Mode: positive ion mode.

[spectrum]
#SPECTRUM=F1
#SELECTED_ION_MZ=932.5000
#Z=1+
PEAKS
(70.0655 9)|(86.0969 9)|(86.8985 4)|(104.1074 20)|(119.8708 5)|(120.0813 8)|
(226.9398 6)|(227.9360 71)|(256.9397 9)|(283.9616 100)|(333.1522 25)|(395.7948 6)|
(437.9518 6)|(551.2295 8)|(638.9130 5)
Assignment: Small ions: 120.0813 C8H10N+, 104.1074 C5H14NO+, 86.0969 C5H12N+, 70.0655 C4H8N+. Possible markers: 104.1074 (choline). No formula scored well. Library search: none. It comes off at 6.9 min.

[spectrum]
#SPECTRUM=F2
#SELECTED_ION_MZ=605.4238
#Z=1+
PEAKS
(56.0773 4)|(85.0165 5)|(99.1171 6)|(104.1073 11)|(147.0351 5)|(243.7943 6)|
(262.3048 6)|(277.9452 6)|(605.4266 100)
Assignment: Ion formula probably C35H58N4NaOS+. This scan alone may not settle the call. It comes off at 6.9 min.

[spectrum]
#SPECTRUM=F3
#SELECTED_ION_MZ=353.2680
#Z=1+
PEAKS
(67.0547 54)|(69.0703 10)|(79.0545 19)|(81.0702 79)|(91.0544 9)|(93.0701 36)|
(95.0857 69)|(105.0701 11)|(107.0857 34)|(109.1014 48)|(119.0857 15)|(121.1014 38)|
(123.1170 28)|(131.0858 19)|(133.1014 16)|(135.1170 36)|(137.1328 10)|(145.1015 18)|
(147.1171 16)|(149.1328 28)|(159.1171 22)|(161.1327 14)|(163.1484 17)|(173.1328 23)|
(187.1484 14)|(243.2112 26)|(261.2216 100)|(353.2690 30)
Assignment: A weak lead: MG 18:3, C21H36O4, [M+H]+. It comes off at 6.9 min.
Assigned peaks: 67.0547 = C5H7+ | 69.0703 = C5H9+ | 79.0545 = C6H7+ | 81.0702 = C6H9+ | 91.0544 = C7H7+ | 93.0701 = C7H9+ | 95.0857 = C7H11+ | 105.0701 = C8H9+ | 107.0857 = C8H11+ | 109.1014 = C8H13+ | 119.0857 = C9H11+ | 121.1014 = C9H13+ | 123.1170 = C9H15+ | 131.0858 = C10H11+ | 133.1014 = C10H13+ | 135.1170 = C10H15+ | 137.1328 = C10H17+ | 145.1015 = C11H13+ | 147.1171 = C11H15+ | 149.1328 = C11H17+ | 159.1171 = C12H15+ | 161.1327 = C12H17+ | 163.1484 = C12H19+ | 173.1328 = C13H17+ | 187.1484 = C14H19+ | 243.2112 = C18H27+ | 261.2216 = C18H29O+ (loss of C3H8O3) | 353.2690 = C21H37O4+ (precursor)

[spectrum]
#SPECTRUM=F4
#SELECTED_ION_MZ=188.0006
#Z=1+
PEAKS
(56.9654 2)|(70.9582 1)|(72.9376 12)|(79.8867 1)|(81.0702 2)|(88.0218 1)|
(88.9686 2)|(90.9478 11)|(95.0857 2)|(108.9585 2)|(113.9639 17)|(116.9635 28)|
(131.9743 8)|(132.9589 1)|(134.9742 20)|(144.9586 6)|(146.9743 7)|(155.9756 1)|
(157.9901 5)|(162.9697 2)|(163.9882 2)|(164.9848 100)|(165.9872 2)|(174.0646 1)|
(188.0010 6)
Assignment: Reads as inorganic or metal-containing ion. It comes off at 7.0 min.

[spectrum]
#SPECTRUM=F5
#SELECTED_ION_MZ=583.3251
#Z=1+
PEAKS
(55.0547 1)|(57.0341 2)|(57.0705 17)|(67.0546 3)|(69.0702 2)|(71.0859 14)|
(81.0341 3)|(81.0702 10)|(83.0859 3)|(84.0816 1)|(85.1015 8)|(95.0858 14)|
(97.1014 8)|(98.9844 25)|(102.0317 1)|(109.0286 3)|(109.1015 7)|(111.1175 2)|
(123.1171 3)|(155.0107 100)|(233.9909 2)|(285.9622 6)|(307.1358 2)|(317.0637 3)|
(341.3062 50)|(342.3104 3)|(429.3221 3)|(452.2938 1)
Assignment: Probably LPI 18:0, C27H53O12P, as [M+H-H2O]+. It comes off at 7.0 min.
Assigned peaks: 57.0705 = C4H9+ | 71.0859 = C5H11+ | 81.0702 = C6H9+ | 85.1015 = C6H13+ | 95.0858 = C7H11+ | 97.1014 = C7H13+ | 98.9844 = H4O4P+ | 109.1015 = C8H13+ | 155.0107 = C3H8O5P+ | 341.3062 = C21H41O3+

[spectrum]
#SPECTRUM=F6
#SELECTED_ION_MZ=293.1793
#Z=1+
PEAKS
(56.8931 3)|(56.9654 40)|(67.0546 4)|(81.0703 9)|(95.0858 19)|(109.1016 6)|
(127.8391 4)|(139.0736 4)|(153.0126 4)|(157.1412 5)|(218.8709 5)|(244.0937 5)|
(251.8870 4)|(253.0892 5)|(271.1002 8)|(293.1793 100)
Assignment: Small ions: 109.1016 C8H13+, 95.0858 C7H11+, 81.0703 C6H9+, 67.0546 C5H7+. No formula scored well. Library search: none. It comes off at 7.1 min.

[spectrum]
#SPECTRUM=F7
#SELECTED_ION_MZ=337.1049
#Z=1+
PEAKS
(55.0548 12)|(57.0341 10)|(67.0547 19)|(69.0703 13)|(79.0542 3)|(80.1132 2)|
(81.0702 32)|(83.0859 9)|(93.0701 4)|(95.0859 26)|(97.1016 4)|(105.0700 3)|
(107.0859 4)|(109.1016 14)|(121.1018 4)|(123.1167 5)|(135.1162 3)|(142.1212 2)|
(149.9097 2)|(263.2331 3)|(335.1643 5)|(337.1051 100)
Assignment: Likely formula C18H18O5 ([M+Na]+, ion C18H18NaO5+). It comes off at 7.0 min.
Assigned peaks: 55.0548 = C4H7+ | 57.0341 = C3H5O+ | 67.0547 = C5H7+ | 69.0703 = C5H9+ | 79.0542 = C6H7+ | 81.0702 = C6H9+ | 83.0859 = C6H11+ | 93.0701 = C7H9+ | 95.0859 = C7H11+ | 97.1016 = C7H13+ | 105.0700 = C8H9+ | 107.0859 = C8H11+ | 109.1016 = C8H13+ | 121.1018 = C9H13+ | 135.1162 = C10H15+ | 337.1051 = C18H18NaO5+ (precursor)

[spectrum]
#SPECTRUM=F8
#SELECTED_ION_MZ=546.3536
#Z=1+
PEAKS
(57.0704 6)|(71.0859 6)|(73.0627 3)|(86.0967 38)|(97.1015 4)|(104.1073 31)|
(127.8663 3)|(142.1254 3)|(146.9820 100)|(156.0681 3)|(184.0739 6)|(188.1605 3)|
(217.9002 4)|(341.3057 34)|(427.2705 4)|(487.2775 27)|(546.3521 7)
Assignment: Likely formula C26H54NO7P ([M+Na]+, ion C26H54NNaO7P+). It comes off at 6.7 min.
Assigned peaks: 57.0704 = C4H9+ | 71.0859 = C5H11+ | 86.0967 = C5H12N+ | 97.1015 = C7H13+ | 104.1073 = C5H14NO+ | 146.9820 = C2H5NaO4P+ | 341.3057 = C21H41O3+ | 546.3521 = C26H54NNaO7P+ (precursor)

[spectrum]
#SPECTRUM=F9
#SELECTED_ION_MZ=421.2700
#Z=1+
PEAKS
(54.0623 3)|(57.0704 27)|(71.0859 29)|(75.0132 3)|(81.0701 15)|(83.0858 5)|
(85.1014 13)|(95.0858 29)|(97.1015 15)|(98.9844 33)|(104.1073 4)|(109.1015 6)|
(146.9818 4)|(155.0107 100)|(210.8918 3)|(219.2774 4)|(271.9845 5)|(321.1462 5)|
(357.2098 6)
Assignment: Ion formula probably C21H42O6P+. It comes off at 6.8 min.
Candidates for C21H41O6P [M+H]+, with the chance of each: CPA(18:0/0:0), CCCCCCCCCCCCCCCCCC(=O)OCC1COP(=O)(O)O1, p=0.41 | none of these, p=0.59
Assigned peaks: 57.0704 = C4H9+ | 71.0859 = C5H11+ | 81.0701 = C6H9+ | 83.0858 = C6H11+ | 85.1014 = C6H13+ | 95.0858 = C7H11+ | 97.1015 = C7H13+ | 98.9844 = H4O4P+ | 109.1015 = C8H13+ | 155.0107 = C3H8O5P+ | 321.1462 = C14H26O6P+

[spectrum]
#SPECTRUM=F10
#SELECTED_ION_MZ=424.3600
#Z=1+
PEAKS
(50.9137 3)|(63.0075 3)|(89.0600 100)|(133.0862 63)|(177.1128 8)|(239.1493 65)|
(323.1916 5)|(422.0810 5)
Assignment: Small ions: 133.0862 C6H13O3+, 89.0600 C4H9O2+. Possible markers: 133.0862 (polyethylene glycol unit), 89.0600 (polyethylene glycol unit). No formula scored well. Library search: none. It comes off at 7.0 min.

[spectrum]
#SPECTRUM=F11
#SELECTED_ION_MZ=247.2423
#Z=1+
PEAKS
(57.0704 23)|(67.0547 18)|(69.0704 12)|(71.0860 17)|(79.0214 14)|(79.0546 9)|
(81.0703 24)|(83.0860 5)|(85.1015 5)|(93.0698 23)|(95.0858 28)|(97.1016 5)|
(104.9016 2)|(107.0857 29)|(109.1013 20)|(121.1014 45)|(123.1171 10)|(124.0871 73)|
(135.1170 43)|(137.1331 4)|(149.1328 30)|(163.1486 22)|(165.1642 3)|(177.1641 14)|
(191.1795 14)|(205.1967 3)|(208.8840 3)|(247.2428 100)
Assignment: The ion is C18H31+. It comes off at 6.8 min.
Assigned peaks: 57.0704 = C4H9+ | 67.0547 = C5H7+ | 69.0704 = C5H9+ | 71.0860 = C5H11+ | 79.0546 = C6H7+ | 81.0703 = C6H9+ | 83.0860 = C6H11+ | 85.1015 = C6H13+ | 93.0698 = C7H9+ | 95.0858 = C7H11+ | 97.1016 = C7H13+ | 107.0857 = C8H11+ | 109.1013 = C8H13+ | 121.1014 = C9H13+ | 123.1171 = C9H15+ | 135.1170 = C10H15+ | 137.1331 = C10H17+ | 149.1328 = C11H17+ (loss of C7H14) | 163.1486 = C12H19+ (loss of C6H12) | 165.1642 = C12H21+ (loss of C6H10) | 177.1641 = C13H21+ (loss of C5H10) | 191.1795 = C14H23+ (loss of C4H8) | 247.2428 = C18H31+ (precursor)

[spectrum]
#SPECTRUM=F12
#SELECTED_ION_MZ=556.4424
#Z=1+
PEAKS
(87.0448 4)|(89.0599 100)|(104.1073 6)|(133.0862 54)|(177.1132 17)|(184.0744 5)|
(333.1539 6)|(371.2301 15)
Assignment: [M+NH4]+ of C28H58O9; probably Octaethylene glycol monododecyl ether, CCCCCCCCCCCCOCCOCCOCCOCCOCCOCCOCCOCCO or a near isomer. Class: Organooxygen compounds. It comes off at 7.0 min.
Candidates for C28H58O9 [M+NH4]+, with the chance of each: Octaethylene glycol monododecyl ether, CCCCCCCCCCCCOCCOCCOCCOCCOCCOCCOCCOCCO, p=0.74 | none of these, p=0.26
Assigned peaks: 89.0599 = C4H9O2+ | 133.0862 = C6H13O3+ | 177.1132 = C8H17O4+

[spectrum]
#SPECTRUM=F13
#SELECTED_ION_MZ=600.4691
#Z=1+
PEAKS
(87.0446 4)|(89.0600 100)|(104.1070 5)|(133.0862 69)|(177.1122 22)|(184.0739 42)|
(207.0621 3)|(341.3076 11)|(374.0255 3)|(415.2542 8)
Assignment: Small ions: 133.0862 C6H13O3+, 104.1070 C5H14NO+, 89.0600 C4H9O2+. Possible markers: 133.0862 (polyethylene glycol unit), 89.0600 (polyethylene glycol unit). No formula scored well. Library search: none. It comes off at 6.9 min.

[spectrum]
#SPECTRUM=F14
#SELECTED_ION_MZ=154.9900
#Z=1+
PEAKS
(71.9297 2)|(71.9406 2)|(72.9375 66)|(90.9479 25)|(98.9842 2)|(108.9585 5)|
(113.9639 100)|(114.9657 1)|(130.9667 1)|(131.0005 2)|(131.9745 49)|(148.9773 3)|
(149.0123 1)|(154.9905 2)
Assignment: Reads as inorganic or metal-containing ion. It comes off at 7.0 min.

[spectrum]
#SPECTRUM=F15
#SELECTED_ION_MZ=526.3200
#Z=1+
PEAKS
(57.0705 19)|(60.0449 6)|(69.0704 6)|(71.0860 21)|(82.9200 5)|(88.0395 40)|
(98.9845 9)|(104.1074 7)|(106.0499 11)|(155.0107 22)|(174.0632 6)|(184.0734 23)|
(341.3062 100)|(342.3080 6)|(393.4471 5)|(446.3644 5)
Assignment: Small ions: 106.0499 C3H8NO3+, 104.1074 C5H14NO+, 88.0395 C3H6NO2+, 71.0860 C5H11+, 69.0704 C5H9+, 60.0449 C2H6NO+, 57.0705 C4H9+. No formula scored well. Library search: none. It comes off at 6.7 min.

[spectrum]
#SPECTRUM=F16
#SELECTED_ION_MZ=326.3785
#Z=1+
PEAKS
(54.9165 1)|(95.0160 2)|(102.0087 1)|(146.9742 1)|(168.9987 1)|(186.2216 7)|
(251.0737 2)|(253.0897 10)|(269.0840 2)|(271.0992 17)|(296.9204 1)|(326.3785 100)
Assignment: Ion formula probably C22H48N+. It comes off at 7.1 min.

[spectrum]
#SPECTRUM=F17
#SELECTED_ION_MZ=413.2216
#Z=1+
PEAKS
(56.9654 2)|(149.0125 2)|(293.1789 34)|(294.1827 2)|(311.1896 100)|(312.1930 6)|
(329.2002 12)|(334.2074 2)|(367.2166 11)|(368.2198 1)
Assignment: Neutral losses: CH2O2 to 367.2166. Candidate ion formulas, none certain: C19H33N4O4S+ (92% of fragment height). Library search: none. It comes off at 7.1 min.

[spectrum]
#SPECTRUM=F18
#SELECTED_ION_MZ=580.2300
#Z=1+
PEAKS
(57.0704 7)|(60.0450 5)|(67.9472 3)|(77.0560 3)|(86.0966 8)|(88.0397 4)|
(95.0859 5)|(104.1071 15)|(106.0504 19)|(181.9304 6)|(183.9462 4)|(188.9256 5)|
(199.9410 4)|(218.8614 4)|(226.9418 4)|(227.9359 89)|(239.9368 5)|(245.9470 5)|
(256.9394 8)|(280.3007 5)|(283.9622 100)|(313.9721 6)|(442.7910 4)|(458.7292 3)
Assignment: Small ions: 106.0504 C3H8NO3+, 104.1071 C5H14NO+, 86.0966 C5H12N+, 60.0450 C2H6NO+, 57.0704 C4H9+. Possible markers: 104.1071 (choline). No formula scored well. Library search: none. It comes off at 6.9 min.

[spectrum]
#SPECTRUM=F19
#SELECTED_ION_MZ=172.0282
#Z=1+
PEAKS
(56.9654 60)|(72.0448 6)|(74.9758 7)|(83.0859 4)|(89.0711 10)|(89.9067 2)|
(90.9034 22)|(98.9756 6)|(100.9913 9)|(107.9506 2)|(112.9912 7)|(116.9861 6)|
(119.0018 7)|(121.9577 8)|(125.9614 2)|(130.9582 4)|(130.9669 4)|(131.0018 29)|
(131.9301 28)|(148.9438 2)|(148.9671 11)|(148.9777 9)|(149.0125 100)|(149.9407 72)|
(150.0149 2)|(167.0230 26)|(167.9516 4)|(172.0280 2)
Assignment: Probably not a sample metabolite as such: calcium adduct ion, CaC6H9N2Na+. It comes off at 7.1 min.

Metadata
Source: Mus musculus
Mass spectrometer: Q Exactive
Extract: methanol-water (1:1)
Material: ileum
Method: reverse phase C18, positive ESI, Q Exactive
Study: ABX 3D Mouse Plates 1-16
